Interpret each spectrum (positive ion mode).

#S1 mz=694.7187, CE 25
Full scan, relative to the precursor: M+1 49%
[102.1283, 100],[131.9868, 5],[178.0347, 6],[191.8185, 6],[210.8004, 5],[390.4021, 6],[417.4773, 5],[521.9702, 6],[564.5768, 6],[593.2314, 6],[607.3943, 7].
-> By mass alone: 102.1283 C6H16N+. Ranked ion formulas (unconfirmed): C44H92N3O2+ (29% of fragment height). tR 12.4 min.

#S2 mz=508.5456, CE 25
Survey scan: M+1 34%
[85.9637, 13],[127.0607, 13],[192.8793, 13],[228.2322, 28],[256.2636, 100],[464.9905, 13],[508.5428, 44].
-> Ion formula probably C34H70NO+. tR 12.4 min.

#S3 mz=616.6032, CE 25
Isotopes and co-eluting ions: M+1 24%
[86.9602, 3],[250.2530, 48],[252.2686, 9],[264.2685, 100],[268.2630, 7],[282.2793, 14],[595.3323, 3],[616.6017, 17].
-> Ion formula C41H78NO2+; adduct and structure open. tR 12.4 min.

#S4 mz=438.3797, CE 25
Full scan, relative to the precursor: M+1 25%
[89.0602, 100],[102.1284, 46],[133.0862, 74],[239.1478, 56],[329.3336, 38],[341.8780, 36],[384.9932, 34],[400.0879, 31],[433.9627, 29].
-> Ion formula C23H52NO6+; adduct and structure open. This scan alone may not settle the call. tR 12.5 min.

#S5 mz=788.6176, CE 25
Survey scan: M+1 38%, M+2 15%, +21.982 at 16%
[86.0971, 3],[97.9863, 2],[168.0297, 2],[184.0736, 100] <C5H15NO4P+>,[201.0179, 2],[442.3826, 2],[506.7797, 2],[567.6556, 2],[647.5971, 8],[654.7985, 2],[788.6168, 4] <C44H87NO8P+ (precursor)>.
-> Ion formula probably C44H87NO8P+. Likely class: Glycerophospholipids. tR 12.6 min.

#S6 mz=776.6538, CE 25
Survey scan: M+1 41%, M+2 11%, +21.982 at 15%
[86.0969, 4] <C5H12N+>,[184.0735, 100] <C5H15NO4P+>,[580.4607, 2],[580.5410, 5].
-> Likely formula C44H90NO7P ([M+H]+, ion C44H91NO7P+). Likely class: Glycerophospholipids. tR 12.6 min.

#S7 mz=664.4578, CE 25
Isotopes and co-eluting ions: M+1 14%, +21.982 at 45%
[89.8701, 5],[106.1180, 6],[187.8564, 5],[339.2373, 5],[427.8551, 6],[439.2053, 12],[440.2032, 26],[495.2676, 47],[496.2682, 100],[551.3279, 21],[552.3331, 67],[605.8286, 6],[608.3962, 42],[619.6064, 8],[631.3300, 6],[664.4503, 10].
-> Ion formula C42H64O4P+; adduct and structure open. The selected precursor is its M+1 isotope peak. tR 12.7 min.

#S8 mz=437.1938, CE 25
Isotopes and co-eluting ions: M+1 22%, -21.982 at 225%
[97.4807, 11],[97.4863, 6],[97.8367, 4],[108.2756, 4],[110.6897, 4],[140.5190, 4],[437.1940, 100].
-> Ion formula probably C24H30NaO6+. This scan alone may not settle the call. tR 12.8 min.

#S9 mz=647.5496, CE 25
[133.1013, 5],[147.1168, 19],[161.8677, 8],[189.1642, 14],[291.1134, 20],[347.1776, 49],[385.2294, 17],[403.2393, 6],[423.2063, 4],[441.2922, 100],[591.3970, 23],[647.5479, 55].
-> Ion formula probably C39H74NaO5+. The selected precursor is its M+2 isotope peak. The spectrum may be mixed. tR 12.8 min.

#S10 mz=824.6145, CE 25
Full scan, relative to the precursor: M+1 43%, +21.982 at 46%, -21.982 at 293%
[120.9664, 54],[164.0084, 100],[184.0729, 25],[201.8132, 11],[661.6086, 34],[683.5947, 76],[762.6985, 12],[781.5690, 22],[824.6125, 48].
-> Ion formula C45H88NNaO8P+; adduct and structure open. This ion alone may not settle the call. tR 13.1 min.

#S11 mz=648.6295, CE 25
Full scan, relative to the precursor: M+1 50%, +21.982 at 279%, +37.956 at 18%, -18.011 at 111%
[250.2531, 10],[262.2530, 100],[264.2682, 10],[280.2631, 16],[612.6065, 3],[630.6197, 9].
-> Ion formula C42H82NO3+; adduct and structure open. tR 13.2 min.

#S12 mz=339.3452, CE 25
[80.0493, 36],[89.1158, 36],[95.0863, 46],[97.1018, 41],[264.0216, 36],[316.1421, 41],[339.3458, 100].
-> Tentatively the lipid FA 22:1 amide (C22H43NO, [M+H]+). The selected precursor is its M+1 isotope peak. tR 13.3 min.

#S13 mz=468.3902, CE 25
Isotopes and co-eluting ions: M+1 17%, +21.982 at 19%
[89.0604, 100],[133.0865, 96],[283.1765, 73] <C12H27O7+ (loss of C12H27N)>,[290.2791, 33].
-> Ion formula probably C24H54NO7+. tR 13.3 min.
Possible structures for C24H50O7 [M+NH4]+ (probability): 35% Hexaethylene glycol monododecyl ether, CCCCCCCCCCCCOCCOCCOCCOCCOCCOCCO; 65% not listed

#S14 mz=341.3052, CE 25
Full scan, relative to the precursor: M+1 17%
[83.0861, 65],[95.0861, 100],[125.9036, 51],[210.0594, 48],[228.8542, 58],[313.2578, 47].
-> Ion formula probably C21H41O3+. May be an in-source fragment. tR 13.3 min.

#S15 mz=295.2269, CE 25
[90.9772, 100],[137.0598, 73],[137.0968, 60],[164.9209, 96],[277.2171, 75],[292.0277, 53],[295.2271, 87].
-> Ion formula probably C18H31O3+. This scan alone may not settle the call. The spectrum may be mixed. tR 13.4 min.

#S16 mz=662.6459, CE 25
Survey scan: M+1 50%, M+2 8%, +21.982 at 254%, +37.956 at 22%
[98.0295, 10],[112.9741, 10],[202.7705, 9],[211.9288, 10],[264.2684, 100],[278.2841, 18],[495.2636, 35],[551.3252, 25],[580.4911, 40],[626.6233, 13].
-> Ion formula C43H84NO3+; adduct and structure open. This scan alone may not settle the call. tR 13.5 min.

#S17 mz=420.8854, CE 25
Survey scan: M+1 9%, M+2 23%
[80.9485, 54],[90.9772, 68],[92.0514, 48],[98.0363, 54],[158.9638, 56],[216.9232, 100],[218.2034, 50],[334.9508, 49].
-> Reads as inorganic or metal-containing ion. tR 13.7 min.

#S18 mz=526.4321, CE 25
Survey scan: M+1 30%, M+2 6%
[76.0838, 14],[89.0603, 76],[99.1202, 13],[133.0861, 100],[177.1116, 41],[243.1759, 15] <C17H23O+>,[296.1355, 18],[313.3358, 15],[316.8410, 20],[327.2000, 60].
-> Likely formula C27H56O8 ([M+NH4]+, ion C27H60NO8+). Likely class: Organooxygen compounds. This scan alone may not settle the call. tR 13.8 min.
Possible structures for C27H56O8 [M+NH4]+ (probability): 27% CCCCCCCCCCCCCOCCOCCOCCOCCOCCOCCOCCO; 6% CC(C)CCCCCCCCCCOCCOCCOCCOCCOCCOCCOCCO; 4% CCCCCCCCCCCC(C)OCCOCCOCCOCCOCCOCCOCCO (in silico); 63% not listed

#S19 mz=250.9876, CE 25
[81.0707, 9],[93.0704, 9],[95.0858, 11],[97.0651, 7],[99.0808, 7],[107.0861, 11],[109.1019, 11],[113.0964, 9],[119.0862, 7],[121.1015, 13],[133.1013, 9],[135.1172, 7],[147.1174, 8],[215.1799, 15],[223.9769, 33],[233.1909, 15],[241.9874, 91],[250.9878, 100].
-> Neutral losses: HCN to 223.9769. The spectrum may be mixed. tR 13.9 min.

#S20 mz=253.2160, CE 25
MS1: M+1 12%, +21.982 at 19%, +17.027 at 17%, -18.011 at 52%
[81.0705, 100] <C6H9+ (loss of C10H20O2)>,[83.0862, 57] <C6H11+ (loss of C10H18O2)>,[95.0859, 88] <C7H11+ (loss of C9H18O2)>,[111.1171, 79] <C8H15+ (loss of C8H14O2)>,[123.1164, 70] <C9H15+ (loss of C7H14O2)>,[160.1131, 58],[217.1947, 94].
-> Likely formula C16H28O2 ([M+H]+, ion C16H29O2+). tR 13.9 min.
Possible structures for C16H28O2 [M+H]+ (probability): 30% Isoambrettolide, O=C1CCCCCCCC=CCCCCCCO1; 70% not listed

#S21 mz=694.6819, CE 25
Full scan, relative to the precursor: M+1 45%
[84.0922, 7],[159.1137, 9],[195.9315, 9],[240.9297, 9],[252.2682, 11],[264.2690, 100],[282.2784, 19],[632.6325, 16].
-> By mass alone: 159.1137 C7H15N2O2+. Ranked ion formulas (unconfirmed): C43H88N3O3+ (39% of fragment height). tR 14.1 min.

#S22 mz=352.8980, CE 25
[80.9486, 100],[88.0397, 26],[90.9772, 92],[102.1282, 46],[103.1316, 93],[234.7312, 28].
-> Probably not a sample metabolite as such: salt cluster ion, C4O4ClF6Na4+. tR 14.3 min.

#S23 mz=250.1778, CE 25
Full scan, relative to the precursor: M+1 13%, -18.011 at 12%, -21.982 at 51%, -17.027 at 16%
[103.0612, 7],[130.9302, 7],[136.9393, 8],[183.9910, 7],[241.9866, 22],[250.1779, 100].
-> Reads as inorganic or metal-containing ion. This scan alone may not settle the call. tR 14.3 min.

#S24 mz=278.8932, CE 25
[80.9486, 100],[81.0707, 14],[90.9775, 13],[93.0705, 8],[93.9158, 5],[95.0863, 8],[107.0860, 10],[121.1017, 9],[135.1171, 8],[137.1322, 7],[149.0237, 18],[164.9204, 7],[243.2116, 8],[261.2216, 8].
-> No annotation. The spectrum may be mixed. tR 14.4 min.

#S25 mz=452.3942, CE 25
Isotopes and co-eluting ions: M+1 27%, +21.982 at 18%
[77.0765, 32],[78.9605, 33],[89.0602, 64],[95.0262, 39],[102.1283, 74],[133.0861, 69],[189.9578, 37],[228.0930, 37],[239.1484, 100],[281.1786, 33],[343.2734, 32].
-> Ion formula probably C24H54NO6+. tR 14.6 min.

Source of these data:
Source: Homo sapiens
MS platform: Thermo Q Exactive Orbitrap
Sample: a blank or control run
Material: renal cancer cells
Strain: RCC4
Extract: methanol-chloroform lipid extraction
Medium: DMEM with 10% fetal bovine serum
Genotype: control shRNA (shNC)
Method: positive ion mode
Data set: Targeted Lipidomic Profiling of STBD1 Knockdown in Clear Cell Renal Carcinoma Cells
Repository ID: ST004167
